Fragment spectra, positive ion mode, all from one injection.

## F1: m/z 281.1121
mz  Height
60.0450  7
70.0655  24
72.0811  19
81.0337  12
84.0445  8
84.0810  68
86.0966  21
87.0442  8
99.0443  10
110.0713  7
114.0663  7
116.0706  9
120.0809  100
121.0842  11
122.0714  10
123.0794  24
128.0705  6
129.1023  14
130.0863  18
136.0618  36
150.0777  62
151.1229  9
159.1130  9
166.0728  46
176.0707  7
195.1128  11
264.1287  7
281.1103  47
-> [M+H]+ of C13H16N2O5; a weak lead is H-phe-asp-oh, NC(Cc1ccccc1)C(=O)NC(CC(=O)O)C(=O)O or something close to it. Likely class: Carboxylic acids and derivatives. A better scan would help confirm this. RT = 0.5 min.
Ranked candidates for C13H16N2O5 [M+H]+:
  H-phe-asp-oh, NC(Cc1ccccc1)C(=O)NC(CC(=O)O)C(=O)O, p=0.60
  something else, p=0.40
Fragment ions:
  281.1103 precursor
  195.1128 C10H15N2O2+ loss of C3H2O3
  176.0707 C10H10NO2+
  166.0728 C8H10N2O2+•
  151.1229 C9H15N2+
  130.0863 C6H12NO2+
  129.1023 C6H13N2O+
  128.0705 C6H10NO2+
  120.0809 C8H10N+
  116.0706 C5H10NO2+
  99.0443 C5H7O2+
  87.0442 C4H7O2+
  86.0966 C5H12N+
  84.0810 C5H10N+
  84.0445 C4H6NO+
  81.0337 C5H5O+
  72.0811 C4H10N+
  70.0655 C4H8N+
  60.0450 C2H6NO+

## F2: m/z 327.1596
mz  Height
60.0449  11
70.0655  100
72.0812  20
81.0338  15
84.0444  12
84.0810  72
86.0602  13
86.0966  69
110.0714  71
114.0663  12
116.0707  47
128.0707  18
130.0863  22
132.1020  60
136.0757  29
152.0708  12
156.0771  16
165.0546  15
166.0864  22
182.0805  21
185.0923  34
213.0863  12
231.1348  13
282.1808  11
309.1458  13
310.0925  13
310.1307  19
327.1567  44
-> Fragments with one fitting formula: 152.0708 C8H10NO2+, 116.0707 C5H10NO2+, 86.0966 C5H12N+, 86.0602 C4H8NO+, 84.0810 C5H10N+, 84.0444 C4H6NO+, 81.0338 C5H5O+, 72.0812 C4H10N+, 70.0655 C4H8N+, 60.0449 C2H6NO+. Possible markers: 86.0966 (leucine or isoleucine immonium), 84.0810 (lysine or pipecolate immonium), 70.0655 (proline immonium). RT = 0.4 min

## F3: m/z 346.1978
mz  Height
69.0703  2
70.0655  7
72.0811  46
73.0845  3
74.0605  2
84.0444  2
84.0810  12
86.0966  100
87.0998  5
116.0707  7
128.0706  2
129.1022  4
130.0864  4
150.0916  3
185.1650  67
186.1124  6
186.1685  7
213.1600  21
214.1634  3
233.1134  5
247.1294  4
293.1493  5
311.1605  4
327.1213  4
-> C15H28N3O6+; most likely C15H27N3O6 as [M+H]+. No structure assigned. Likely class: Polypeptides. RT = 0.6 min.
Ranked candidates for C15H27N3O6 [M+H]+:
  Val-Leu-Asp, CC(C)CC(NC(=O)C(N)C(C)C)C(=O)NC(CC(=O)O)C(=O)O, p=0.11
  Val-Ile-Asp, CCC(C)C(NC(=O)C(N)C(C)C)C(=O)NC(CC(=O)O)C(=O)O, p=0.05
  Leu-Val-Asp, CC(C)CC(N)C(=O)NC(C(=O)NC(CC(=O)O)C(=O)O)C(C)C, p=0.03
  something else, p=0.81
Fragment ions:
  293.1493 C15H21N2O4+ loss of 2 H2O + NH3
  233.1134 C9H17N2O5+
  213.1600 C11H21N2O2+
  186.1124 C9H16NO3+
  185.1650 C10H21N2O+
  129.1022 C6H13N2O+
  116.0707 C5H10NO2+
  86.0966 C5H12N+
  84.0810 C5H10N+
  72.0811 C4H10N+
  70.0655 C4H8N+

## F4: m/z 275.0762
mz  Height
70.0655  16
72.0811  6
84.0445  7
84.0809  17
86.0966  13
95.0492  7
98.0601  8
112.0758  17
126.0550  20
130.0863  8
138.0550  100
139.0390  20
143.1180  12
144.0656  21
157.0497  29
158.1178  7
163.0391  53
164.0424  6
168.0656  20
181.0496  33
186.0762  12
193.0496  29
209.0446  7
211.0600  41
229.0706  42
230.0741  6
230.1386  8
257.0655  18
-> C10H12N4NaO4+; most likely C10H12N4O4 as [M+Na]+. No structure assigned. A better scan would help confirm this. RT = 0.5 min.
Ranked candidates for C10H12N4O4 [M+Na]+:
  Deoxyinosine, O=c1[nH]cnc2c1ncn2C1CC(O)C(CO)O1, p=0.20
  something else, p=0.80
Fragment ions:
  257.0655 C10H10N4NaO3+ loss of H2O
  229.0706 C9H10N4NaO2+ loss of CH2O2
  211.0600 C9H8N4NaO+ loss of CH2O2 + H2O
  186.0762 C8H12NO4+ loss of C2N3Na
  168.0656 C8H10NO3+
  157.0497 C7H9O4+
  144.0656 C6H10NO3+
  139.0390 C7H7O3+
  138.0550 C7H8NO2+
  126.0550 C6H8NO2+
  112.0758 C6H10NO+
  98.0601 C5H8NO+
  95.0492 C6H7O+
  84.0809 C5H10N+
  84.0445 C4H6NO+
  72.0811 C4H10N+
  70.0655 C4H8N+

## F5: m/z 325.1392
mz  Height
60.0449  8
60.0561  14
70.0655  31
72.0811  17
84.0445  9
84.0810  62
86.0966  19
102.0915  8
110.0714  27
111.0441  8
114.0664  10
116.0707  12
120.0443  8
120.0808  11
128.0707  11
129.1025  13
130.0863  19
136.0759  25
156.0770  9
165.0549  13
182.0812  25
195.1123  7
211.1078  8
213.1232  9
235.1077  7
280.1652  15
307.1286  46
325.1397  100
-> C15H21N2O6+; most likely C15H20N2O6 as [M+H]+. No structure assigned. A better scan would help confirm this. RT = 0.5 min.
Fragment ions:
  325.1397 precursor
  307.1286 C15H19N2O5+ loss of H2O
  235.1077 C12H15N2O3+ loss of C3H6O3
  213.1232 C10H17N2O3+
  211.1078 C10H15N2O3+
  195.1123 C10H15N2O2+
  182.0812 C9H12NO3+
  165.0549 C9H9O3+
  136.0759 C8H10NO+
  130.0863 C6H12NO2+
  129.1025 C6H13N2O+
  128.0707 C6H10NO2+
  120.0808 C8H10N+
  120.0443 C7H6NO+
  116.0707 C5H10NO2+
  111.0441 C6H7O2+
  102.0915 C5H12NO+
  86.0966 C5H12N+
  84.0810 C5H10N+
  84.0445 C4H6NO+
  72.0811 C4H10N+
  70.0655 C4H8N+
  60.0449 C2H6NO+

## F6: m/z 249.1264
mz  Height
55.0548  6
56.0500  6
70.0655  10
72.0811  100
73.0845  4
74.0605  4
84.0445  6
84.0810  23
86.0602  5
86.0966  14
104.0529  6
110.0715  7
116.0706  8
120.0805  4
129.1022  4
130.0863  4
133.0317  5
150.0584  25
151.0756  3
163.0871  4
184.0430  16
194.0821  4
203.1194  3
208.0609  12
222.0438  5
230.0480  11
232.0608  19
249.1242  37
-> [M+H]+ of C10H20N2O3S; a weak lead is CSCCC(NC(=O)C(N)C(C)C)C(=O)O or something close to it. Likely class: Carboxylic acids and derivatives. A better scan would help confirm this. RT = 0.6 min.
Ranked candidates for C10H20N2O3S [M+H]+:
  CSCCC(NC(=O)C(N)C(C)C)C(=O)O, p=0.67
  something else, p=0.33
Fragment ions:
  249.1242 precursor
  163.0871 C9H11N2O+ loss of CH10O2S
  150.0584 C5H12NO2S+ loss of C5H9NO
  133.0317 C5H9O2S+
  130.0863 C6H12NO2+
  129.1022 C6H13N2O+
  120.0805 C8H10N+
  116.0706 C5H10NO2+
  104.0529 C4H10NS+
  86.0966 C5H12N+
  86.0602 C4H8NO+
  84.0810 C5H10N+
  84.0445 C4H6NO+
  72.0811 C4H10N+
  70.0655 C4H8N+
  56.0500 C3H6N+
  55.0548 C4H7+

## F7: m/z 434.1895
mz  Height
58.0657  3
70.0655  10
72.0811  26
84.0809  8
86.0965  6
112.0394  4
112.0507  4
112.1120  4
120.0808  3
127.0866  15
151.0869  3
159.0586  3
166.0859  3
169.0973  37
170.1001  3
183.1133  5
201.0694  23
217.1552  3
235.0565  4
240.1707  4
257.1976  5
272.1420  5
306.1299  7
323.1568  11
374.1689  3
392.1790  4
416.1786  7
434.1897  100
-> C17H32N5O4S2+; most likely C17H31N5O4S2 as [M+H]+. No structure assigned. Likely class: Carboxylic acids and derivatives. RT = 0.5 min.
Fragment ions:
  434.1897 precursor
  416.1786 C17H30N5O3S2+ loss of H2O
  392.1790 C15H30N5O3S2+ loss of C2H2O
  374.1689 C15H28N5O2S2+ loss of C2H4O2
  323.1568 C12H27N4O2S2+
  306.1299 C12H24N3O2S2+
  272.1420 C12H22N3O2S+
  257.1976 C12H25N4O2+
  240.1707 C12H22N3O2+
  217.1552 C10H21N2O3+
  183.1133 C9H15N2O2+
  169.0973 C8H13N2O2+
  166.0859 C9H12NO2+
  159.0586 C6H11N2OS+
  151.0869 C8H11N2O+
  127.0866 C6H11N2O+
  120.0808 C8H10N+
  112.1120 C7H14N+
  112.0507 C4H6N3O+
  112.0394 C5H6NO2+
  86.0965 C5H12N+
  84.0809 C5H10N+
  72.0811 C4H10N+
  70.0655 C4H8N+
  58.0657 C3H8N+

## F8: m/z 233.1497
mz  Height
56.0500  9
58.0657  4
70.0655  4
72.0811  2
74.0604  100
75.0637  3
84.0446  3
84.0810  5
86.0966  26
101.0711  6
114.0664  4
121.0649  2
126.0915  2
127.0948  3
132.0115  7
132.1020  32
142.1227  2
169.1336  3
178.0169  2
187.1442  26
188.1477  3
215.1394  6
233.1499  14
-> C10H21N2O4+; most likely C10H20N2O4 as [M+H]+. No structure assigned. Likely class: Carboxylic acids and derivatives. RT = 0.5 min.
Ranked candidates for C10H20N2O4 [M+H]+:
  Threonylleucine, CC(C)CC(NC(=O)C(N)C(C)O)C(=O)O, p=0.30
  Thr-Ile, CCC(C)C(NC(=O)C(N)C(C)O)C(=O)O, p=0.10
  something else, p=0.60
Fragment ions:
  233.1499 precursor
  215.1394 C10H19N2O3+ loss of H2O
  187.1442 C9H19N2O2+ loss of CH2O2
  132.1020 C6H14NO2+
  101.0711 C4H9N2O+
  86.0966 C5H12N+
  84.0810 C5H10N+
  74.0604 C3H8NO+
  70.0655 C4H8N+
  56.0500 C3H6N+

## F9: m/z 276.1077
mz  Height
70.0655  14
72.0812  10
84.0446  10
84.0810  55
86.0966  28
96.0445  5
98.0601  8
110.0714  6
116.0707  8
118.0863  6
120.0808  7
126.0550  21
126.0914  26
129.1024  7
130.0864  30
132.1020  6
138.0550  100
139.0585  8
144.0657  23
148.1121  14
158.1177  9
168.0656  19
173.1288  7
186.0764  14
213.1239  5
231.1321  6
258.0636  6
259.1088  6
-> Ion formula C11H18NO7+; adduct and structure open. RT = 0.6 min.
Ranked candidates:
  N-Acetylmuramic Acid, CC(=O)NC1C(O)OC(CO)C(O)C1OC(C)C(=O)O as [M+H-H2O]+, p=0.28
  CC(O)=NC1C2OCC(O2)C(O)C1OC(C)C(=O)O as [M+H]+, p=0.25
  C=CC(=O)N(C(C)=O)C1C(O)OC(CO)C(O)C1O as [M+H]+, p=0.23
  something else, p=0.24
Fragment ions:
  186.0764 C8H12NO4+ loss of C3H6O3
  168.0656 C8H10NO3+
  158.1177 C8H16NO2+
  144.0657 C6H10NO3+
  138.0550 C7H8NO2+
  132.1020 C6H14NO2+
  130.0864 C6H12NO2+
  126.0914 C7H12NO+
  126.0550 C6H8NO2+
  120.0808 C8H10N+
  118.0863 C5H12NO2+
  116.0707 C5H10NO2+
  98.0601 C5H8NO+
  96.0445 C5H6NO+
  86.0966 C5H12N+
  84.0810 C5H10N+
  84.0446 C4H6NO+
  72.0812 C4H10N+
  70.0655 C4H8N+

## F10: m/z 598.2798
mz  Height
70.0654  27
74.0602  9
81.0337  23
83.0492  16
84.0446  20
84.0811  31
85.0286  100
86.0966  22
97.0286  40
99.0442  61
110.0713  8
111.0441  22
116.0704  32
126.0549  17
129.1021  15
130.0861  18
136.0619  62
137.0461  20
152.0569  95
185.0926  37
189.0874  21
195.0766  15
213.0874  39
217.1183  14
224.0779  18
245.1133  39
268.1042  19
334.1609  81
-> Fragments with one fitting formula: 116.0704 C5H10NO2+, 97.0286 C5H5O2+, 86.0966 C5H12N+, 85.0286 C4H5O2+, 84.0811 C5H10N+, 84.0446 C4H6NO+, 74.0602 C3H8NO+, 70.0654 C4H8N+. Possible markers: 86.0966 (leucine or isoleucine immonium), 84.0811 (lysine or pipecolate immonium), 84.0446 (glutamate or glutamine fragment). RT = 0.4 min

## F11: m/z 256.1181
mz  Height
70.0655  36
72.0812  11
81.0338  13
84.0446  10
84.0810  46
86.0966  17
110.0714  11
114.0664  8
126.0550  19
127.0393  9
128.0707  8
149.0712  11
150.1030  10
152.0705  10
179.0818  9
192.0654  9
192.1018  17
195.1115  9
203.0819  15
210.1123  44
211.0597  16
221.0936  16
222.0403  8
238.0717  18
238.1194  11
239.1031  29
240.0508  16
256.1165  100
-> Ion formula probably C12H18NO5+. A better scan would help confirm this. RT = 0.5 min.
Fragment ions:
  256.1165 precursor
  211.0597 C10H11O5+ loss of C2H7N
  210.1123 C11H16NO3+ loss of CH2O2
  192.1018 C11H14NO2+ loss of CH2O2 + H2O
  192.0654 C10H10NO3+ loss of C2H8O2
  152.0705 C8H10NO2+
  150.1030 C10H14O+•
  128.0707 C6H10NO2+
  127.0393 C6H7O3+
  126.0550 C6H8NO2+
  86.0966 C5H12N+
  84.0810 C5H10N+
  84.0446 C4H6NO+
  81.0338 C5H5O+
  72.0812 C4H10N+
  70.0655 C4H8N+

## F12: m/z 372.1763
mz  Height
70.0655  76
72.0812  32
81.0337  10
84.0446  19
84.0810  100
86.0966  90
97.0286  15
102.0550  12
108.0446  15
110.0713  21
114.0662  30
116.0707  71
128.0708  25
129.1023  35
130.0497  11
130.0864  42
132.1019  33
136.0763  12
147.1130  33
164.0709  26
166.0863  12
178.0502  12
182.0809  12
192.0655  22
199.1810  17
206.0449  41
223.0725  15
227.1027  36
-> Formula candidates: C16H26N3O7+, score 0.76. Assuming C16H26N3O7+: assigned ions: 227.1027 C10H15N2O4+, 223.0725 C10H11N2O4+, 199.1810 C11H23N2O+, 192.0655 C10H10NO3+, 182.0809 C9H12NO3+, 178.0502 C9H8NO3+, 166.0863 C9H12NO2+, 164.0709 C9H10NO2+, 136.0763 C8H10NO+, 132.1019 C6H14NO2+, 130.0864 C6H12NO2+, 130.0497 C5H8NO3+, 129.1023 C6H13N2O+, 128.0708 C6H10NO2+, 116.0707 C5H10NO2+, 114.0662 C4H8N3O+, 110.0713 C5H8N3+, 108.0446 C6H6NO+, 102.0550 C4H8NO2+, 97.0286 C5H5O2+, 86.0966 C5H12N+, 84.0810 C5H10N+, 84.0446 C4H6NO+, 81.0337 C5H5O+, 72.0812 C4H10N+, 70.0655 C4H8N+. RT = 0.5 min

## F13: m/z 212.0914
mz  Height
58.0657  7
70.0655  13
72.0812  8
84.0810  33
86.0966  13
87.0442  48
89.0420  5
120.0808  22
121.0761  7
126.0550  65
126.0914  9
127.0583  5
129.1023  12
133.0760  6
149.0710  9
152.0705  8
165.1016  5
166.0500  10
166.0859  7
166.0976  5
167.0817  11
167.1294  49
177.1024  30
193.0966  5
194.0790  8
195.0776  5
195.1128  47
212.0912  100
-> C10H14NO4+; most likely C10H13NO4 as [M+H]+. No structure assigned. A better scan would help confirm this. RT = 0.5 min.
Fragment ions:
  212.0912 precursor
  166.0859 C9H12NO2+ loss of CH2O2
  166.0500 C8H8NO3+ loss of C2H6O
  152.0705 C8H10NO2+ loss of C2H4O2
  126.0914 C7H12NO+ loss of C3H2O3
  126.0550 C6H8NO2+ loss of C4H6O2
  120.0808 C8H10N+ loss of C2H4O4
  87.0442 C4H7O2+
  84.0810 C5H10N+
  72.0812 C4H10N+
  70.0655 C4H8N+
  58.0657 C3H8N+

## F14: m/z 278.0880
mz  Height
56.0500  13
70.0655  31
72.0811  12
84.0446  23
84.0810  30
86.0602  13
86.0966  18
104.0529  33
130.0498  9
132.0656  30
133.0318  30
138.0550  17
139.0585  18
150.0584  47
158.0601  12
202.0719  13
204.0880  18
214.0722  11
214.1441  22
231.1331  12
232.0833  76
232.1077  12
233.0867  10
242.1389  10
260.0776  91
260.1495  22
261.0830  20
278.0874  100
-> Mass differences fit H2O to 260.0776, CH2O2 to 232.0833, CH2O2 + H2O to 214.0722, C2H2O3 to 204.0880. Fragments with one fitting formula: 132.0656 C5H10NO3+, 130.0498 C5H8NO3+, 86.0966 C5H12N+, 86.0602 C4H8NO+, 84.0810 C5H10N+, 84.0446 C4H6NO+, 72.0811 C4H10N+, 70.0655 C4H8N+, 56.0500 C3H6N+. Possible markers: 86.0966 (leucine or isoleucine immonium), 84.0810 (lysine or pipecolate immonium), 84.0446 (glutamate or glutamine fragment). Formula candidates: C11H20NO3S2+, score 0.21. RT = 0.5 min

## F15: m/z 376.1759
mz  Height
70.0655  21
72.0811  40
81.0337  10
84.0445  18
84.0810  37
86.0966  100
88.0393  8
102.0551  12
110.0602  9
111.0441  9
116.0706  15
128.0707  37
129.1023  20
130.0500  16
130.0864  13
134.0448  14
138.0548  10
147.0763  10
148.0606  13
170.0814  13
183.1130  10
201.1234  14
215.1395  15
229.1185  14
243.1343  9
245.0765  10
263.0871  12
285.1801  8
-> Fragments with one fitting formula: 147.0763 C5H11N2O3+, 130.0500 C5H8NO3+, 116.0706 C5H10NO2+, 102.0551 C4H8NO2+, 88.0393 C3H6NO2+, 86.0966 C5H12N+, 84.0810 C5H10N+, 84.0445 C4H6NO+, 72.0811 C4H10N+, 70.0655 C4H8N+. Possible markers: 86.0966 (leucine or isoleucine immonium), 84.0810 (lysine or pipecolate immonium), 84.0445 (glutamate or glutamine fragment). RT = 0.5 min

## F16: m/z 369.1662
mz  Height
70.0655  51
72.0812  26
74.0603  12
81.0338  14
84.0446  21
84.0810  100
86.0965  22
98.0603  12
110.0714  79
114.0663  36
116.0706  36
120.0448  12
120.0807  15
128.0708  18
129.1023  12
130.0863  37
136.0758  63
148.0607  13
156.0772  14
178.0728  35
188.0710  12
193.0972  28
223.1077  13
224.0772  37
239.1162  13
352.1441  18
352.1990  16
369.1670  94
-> Ion formula probably C18H21N6O3+. RT = 0.5 min.
Fragment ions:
  369.1670 precursor
  239.1162 C13H13N5+•
  224.0772 C8H10N5O3+
  223.1077 C11H15N2O3+
  193.0972 C10H13N2O2+
  188.0710 C11H10NO2+
  178.0728 C7H8N5O+
  156.0772 C6H10N3O2+
  136.0758 C8H10NO+
  130.0863 C6H12NO2+
  129.1023 C6H13N2O+
  128.0708 C6H10NO2+
  120.0807 C8H10N+
  120.0448 C7H6NO+
  116.0706 C5H10NO2+
  114.0663 C4H8N3O+
  110.0714 C5H8N3+
  98.0603 C5H8NO+
  86.0965 C5H12N+
  84.0810 C5H10N+
  84.0446 C4H6NO+
  81.0338 C5H5O+
  74.0603 C3H8NO+
  72.0812 C4H10N+
  70.0655 C4H8N+

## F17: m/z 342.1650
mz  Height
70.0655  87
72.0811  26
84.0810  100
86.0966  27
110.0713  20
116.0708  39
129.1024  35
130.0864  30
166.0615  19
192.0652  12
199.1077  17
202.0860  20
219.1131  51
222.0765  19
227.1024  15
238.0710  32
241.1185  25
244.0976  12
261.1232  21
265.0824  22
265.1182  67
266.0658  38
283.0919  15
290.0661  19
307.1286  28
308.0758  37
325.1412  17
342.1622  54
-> Mass differences fit H2O + NH3 to 307.1286, C3H9N to 283.0919. Formula candidates: C15H24N3O6+, score 0.84. Top candidate: [M+H]+ of C15H23N3O6. Assuming C15H24N3O6+: peaks explained: 325.1412 C15H21N2O6+, 307.1286 C15H19N2O5+, 283.0919 C12H15N2O6+, 265.1182 C13H17N2O4+, 265.0824 C12H13N2O5+, 261.1232 C14H17N2O3+, 244.0976 C14H14NO3+, 241.1185 C11H17N2O4+, 238.0710 C11H12NO5+, 227.1024 C10H15N2O4+, 222.0765 C11H12NO4+, 219.1131 C12H15N2O2+, 202.0860 C12H12NO2+, 199.1077 C9H15N2O3+, 192.0652 C10H10NO3+, 166.0615 C7H8N3O2+, 130.0864 C6H12NO2+, 129.1024 C6H13N2O+, 116.0708 C5H10NO2+, 110.0713 C5H8N3+, 86.0966 C5H12N+, 84.0810 C5H10N+, 72.0811 C4H10N+, 70.0655 C4H8N+. RT = 0.4 min

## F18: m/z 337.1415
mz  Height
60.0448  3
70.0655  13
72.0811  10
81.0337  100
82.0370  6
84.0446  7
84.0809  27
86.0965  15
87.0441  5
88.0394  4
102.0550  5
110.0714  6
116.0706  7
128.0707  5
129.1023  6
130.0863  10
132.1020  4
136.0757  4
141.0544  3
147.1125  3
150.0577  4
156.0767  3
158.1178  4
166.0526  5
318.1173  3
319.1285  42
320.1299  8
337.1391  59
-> Ion formula probably C16H21N2O6+. RT = 0.5 min.
Fragment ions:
  337.1391 precursor
  319.1285 C16H19N2O5+ loss of H2O
  158.1178 C8H16NO2+
  136.0757 C8H10NO+
  130.0863 C6H12NO2+
  129.1023 C6H13N2O+
  128.0707 C6H10NO2+
  116.0706 C5H10NO2+
  102.0550 C4H8NO2+
  87.0441 C4H7O2+
  86.0965 C5H12N+
  84.0809 C5H10N+
  84.0446 C4H6NO+
  81.0337 C5H5O+
  72.0811 C4H10N+
  70.0655 C4H8N+

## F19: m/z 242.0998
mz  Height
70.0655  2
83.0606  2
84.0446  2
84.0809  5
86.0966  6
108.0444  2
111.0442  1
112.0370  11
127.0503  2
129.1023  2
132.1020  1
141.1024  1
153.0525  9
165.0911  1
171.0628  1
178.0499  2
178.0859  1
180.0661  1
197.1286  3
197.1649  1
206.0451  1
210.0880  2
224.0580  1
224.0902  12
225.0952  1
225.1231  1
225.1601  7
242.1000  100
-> Likely pantothenic acid, CC(C)(CO)C(O)C(=O)NCCC(=O)O (C9H17NO5, [M+Na]+). A better scan would help confirm this. RT = 0.6 min.
Ranked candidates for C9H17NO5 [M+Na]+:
  pantothenic acid, CC(C)(CO)C(O)C(=O)NCCC(=O)O, p=0.74
  something else, p=0.26
Fragment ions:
  242.1000 precursor
  224.0902 C9H15NNaO4+ loss of H2O
  171.0628 C6H12NaO4+ loss of C3H5NO
  153.0525 C6H10NaO3+ loss of C3H7NO2
  132.1020 C6H14NO2+
  112.0370 C3H7NNaO2+
  111.0442 C6H7O2+
  108.0444 C6H6NO+
  86.0966 C5H12N+
  84.0809 C5H10N+
  84.0446 C4H6NO+
  70.0655 C4H8N+

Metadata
Sample origin: Mus musculus
Acquired on: Q Exactive
Preparation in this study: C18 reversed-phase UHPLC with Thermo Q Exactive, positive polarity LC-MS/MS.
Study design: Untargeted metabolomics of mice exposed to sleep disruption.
Treatment: sleep disruption (group not specified)
Strain: C57BL/6N
Method: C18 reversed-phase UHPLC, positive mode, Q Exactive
Title: ONR MouseStudy
Tags: Sleep disruption
MassIVE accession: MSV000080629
